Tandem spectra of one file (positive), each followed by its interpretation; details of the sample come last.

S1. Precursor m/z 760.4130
strong (>30%): 145.097 [C6H13N2O2+] 355.259 [C19H35N2O4+] 100.076 [C5H10NO+] 332.124 [C16H18N3O5+] 156.102 [C8H14NO2+]
medium (5-30%): 406.161 171.076 [C7H11N2O3+] 140.107 [C8H14NO+] 335.233 [C19H31N2O3+] 373.270 [C19H37N2O5+] 129.102 [C6H13N2O+] 353.243 [C19H33N2O4+] 350.135 [C16H20N3O6+] 337.249 [C19H33N2O3+]
Annotation: C38H58N5O11+; most likely C38H57N5O11 as [M+H]+. No structure assigned. Likely class: Carboxylic acids and derivatives. tR 372 s.

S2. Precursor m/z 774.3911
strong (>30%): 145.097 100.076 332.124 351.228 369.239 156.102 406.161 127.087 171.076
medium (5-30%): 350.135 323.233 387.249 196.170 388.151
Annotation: Low-mass fragments fit 171.076 C7H11N2O3+, 156.102 C8H14NO2+, 145.097 C6H13N2O2+, 127.087 C6H11N2O+, 100.076 C5H10NO+. tR 367 s.

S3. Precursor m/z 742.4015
strong (>30%): 335.233 [C19H31N2O3+] 140.107 [C8H14NO+] 129.102 [C6H13N2O+] 353.243 [C19H33N2O4+]
medium (5-30%): 390.166 [C19H24N3O6+] 155.081 [C7H11N2O2+] 371.254 [C19H35N2O5+] 372.155 [C19H22N3O5+] 336.236 307.238 [C18H31N2O2+]
weak (<5%): 354.247 141.110 316.129 337.248
Annotation: Tentative composition C38H56N5O10+. This ion alone may not settle the call. tR 370 s.

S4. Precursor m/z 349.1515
strong (>30%): 349.152 [C19H22N2NaO3+ (precursor)] 227.079 [C11H12N2NaO2+]
medium (5-30%): 210.052 [C11H9NNaO2+] 169.086 [C9H13O3+] 113.060 [C6H9O2+] 123.080 [C8H11O+]
weak (<5%): 111.080 [C7H11O+] 309.131 101.060 [C5H9O2+] 228.082 307.151 115.075 121.101 109.065
Annotation: Tentative composition C19H22N2NaO3+. tR 334 s.

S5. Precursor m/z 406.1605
strong (>30%): 100.076 [C5H10NO+] 332.124 [C16H18N3O5+ (C3H6O2 lost)] 206.045 [C10H8NO4+]
medium (5-30%): 350.135 [C16H20N3O6+ (C3H4O lost)] 156.102 [C8H14NO2+] 205.061 [C10H9N2O3+] 287.102 [C15H15N2O4+]
weak (<5%): 333.127 269.092 [C15H13N2O3+] 127.087 [C6H11N2O+] 351.138 406.161 [C19H24N3O7+ (precursor)] 286.118 128.071
Annotation: C19H24N3O7+; most likely C19H23N3O7 as [M+H]+. No structure assigned. tR 271 s.
Ranked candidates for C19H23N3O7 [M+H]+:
  CCC(=O)N(O)CCCCC(NC(=O)c1coc(-c2ccccc2O)n1)C(=O)O (in silico) (0.16)
  something else (0.84)

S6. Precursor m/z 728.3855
strong (>30%): 321.217 [C18H29N2O3+] 140.107 [C8H14NO+] 129.102 [C6H13N2O+] 339.228 [C18H31N2O4+]
medium (5-30%): 155.081 [C7H11N2O2+] 390.166 [C19H24N3O6+] 357.238 [C18H33N2O5+] 372.155 [C19H22N3O5+] 322.221 409.162 340.231
weak (<5%): 293.222 [C17H29N2O2+] 141.110 185.128
Annotation: Tentative composition C37H54N5O10+. This ion alone may not settle the call. tR 353 s.

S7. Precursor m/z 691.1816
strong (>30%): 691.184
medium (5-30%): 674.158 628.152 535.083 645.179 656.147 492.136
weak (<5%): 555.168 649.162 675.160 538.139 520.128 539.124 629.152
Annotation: Mass differences fit NH3 to 674.158, H2O + NH3 to 656.147, CH2O2 to 645.179. tR 262 s.

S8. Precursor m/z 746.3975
strong (>30%): 145.097 [C6H13N2O2+] 341.243 [C18H33N2O4+] 100.076 [C5H10NO+] 332.124 [C16H18N3O5+] 156.102 [C8H14NO2+]
medium (5-30%): 406.161 171.076 [C7H11N2O3+] 359.254 [C18H35N2O5+] 350.134 [C16H20N3O6+] 140.107 [C8H14NO+] 321.217 [C18H29N2O3+] 342.246 388.151 [C19H22N3O6+] 206.045 [C10H8NO4+]
Annotation: C37H56N5O11+; most likely C37H55N5O11 as [M+H]+. No structure assigned. Likely class: Carboxylic acids and derivatives. tR 354 s.
Ranked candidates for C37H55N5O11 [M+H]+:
  Amamistatin A, CCCCCCCC(OC(=O)C(CCCCN(O)C=O)NC(=O)c1nc(-c2cc(OC)ccc2O)oc1C)C(C)(C)C(=O)NC1CCCCN(O)C1=O (0.14)
  CCCCCCCCCC(OC(=O)C(CCCCN(O)C(C)=O)NC(=O)c1coc(-c2ccccc2O)n1)C(CO)C(=O)NC1CCCCN(O)C1=O (in silico) (0.03)
  CCCCCCCCCC(OC(=O)C(CCCCN(O)C(C)=O)NC(=O)c1coc(-c2ccccc2O)n1)C(C)(O)C(=O)NC1CCCCN(O)C1=O (in silico) (0.03)
  something else (0.80)

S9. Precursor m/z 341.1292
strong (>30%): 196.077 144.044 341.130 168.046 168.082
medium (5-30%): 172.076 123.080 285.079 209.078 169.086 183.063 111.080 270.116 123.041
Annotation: Unknown. tR 348 s.

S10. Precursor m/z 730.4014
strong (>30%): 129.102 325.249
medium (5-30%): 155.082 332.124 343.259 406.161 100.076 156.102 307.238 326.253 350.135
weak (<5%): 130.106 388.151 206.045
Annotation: Low-mass fragments fit 156.102 C8H14NO2+, 155.082 C7H11N2O2+. tR 364 s.

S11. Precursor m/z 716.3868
strong (>30%): 129.102 [C6H13N2O+] 311.233 [C17H31N2O3+]
medium (5-30%): 155.081 [C7H11N2O2+] 332.124 [C16H18N3O5+] 329.243 [C17H33N2O4+] 100.076 [C5H10NO+] 325.249 [C18H33N2O3+] 406.160 [C19H24N3O7+] 293.223 [C17H29N2O2+] 156.102 [C8H14NO2+] 312.236 350.135 [C16H20N3O6+]
weak (<5%): 206.045 130.106
Annotation: Tentative composition C36H54N5O10+. A better scan would help confirm this. tR 347 s.

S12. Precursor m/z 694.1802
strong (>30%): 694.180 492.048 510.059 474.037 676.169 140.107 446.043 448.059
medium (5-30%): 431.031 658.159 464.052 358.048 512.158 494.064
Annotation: Mass differences fit H2O to 676.169, 2 H2O to 658.159. Ranked ion formulas (unconfirmed): C22H36N3O22+ (100% of fragment height). tR 247 s.

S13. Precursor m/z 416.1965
strong (>30%): 130.065 [C9H8N+]
medium (5-30%): 255.149 [C16H19N2O+] 173.107 [C11H13N2+] 199.086 [C12H11N2O+] 287.139 [C16H19N2O3+]
weak (<5%): 159.092 [C10H11N2+] 131.068 205.097 156.081 171.092 217.097
Annotation: Likely Aszonalenin A, C=CC(C)(C)C12CC3C(O)=Nc4ccccc4C(=O)N3C1N(C(C)=O)c1ccccc12 (C25H25N3O3, [M+H]+). tR 356 s.
Ranked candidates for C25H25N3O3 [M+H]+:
  Aszonalenin A, C=CC(C)(C)C12CC3C(O)=Nc4ccccc4C(=O)N3C1N(C(C)=O)c1ccccc12 (0.70)
  something else (0.30)

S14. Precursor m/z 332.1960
strong (>30%): 159.092 [C10H11N2+] 205.097 [C11H13N2O2+] 287.139 [C16H19N2O3+ (C2H7N lost)] 241.134 [C15H17N2O+ (C3H9NO2 lost)] 188.071 [C11H10NO2+]
medium (5-30%): 269.128 [C16H17N2O2+ (C2H9NO lost)] 160.095 130.065 [C9H8N+]
weak (<5%): 288.143 206.101 242.137 234.149
Annotation: Tentative composition C18H26N3O3+. tR 262 s.
Ranked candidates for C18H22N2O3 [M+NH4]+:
  CC=CCCCC(=O)NC(Cc1c[nH]c2ccccc12)C(=O)O (in silico) (0.10)
  something else (0.90)

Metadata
Source: Streptomyces sp.
Mass spectrometer: Q Exactive
Preparation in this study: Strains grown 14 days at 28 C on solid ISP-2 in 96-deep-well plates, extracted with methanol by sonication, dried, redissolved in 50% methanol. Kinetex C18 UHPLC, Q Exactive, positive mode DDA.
Extract: methanol
Time: 14 days
Method: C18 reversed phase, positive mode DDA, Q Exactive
Medium: ISP-2 agar
Material: culture extract
Title: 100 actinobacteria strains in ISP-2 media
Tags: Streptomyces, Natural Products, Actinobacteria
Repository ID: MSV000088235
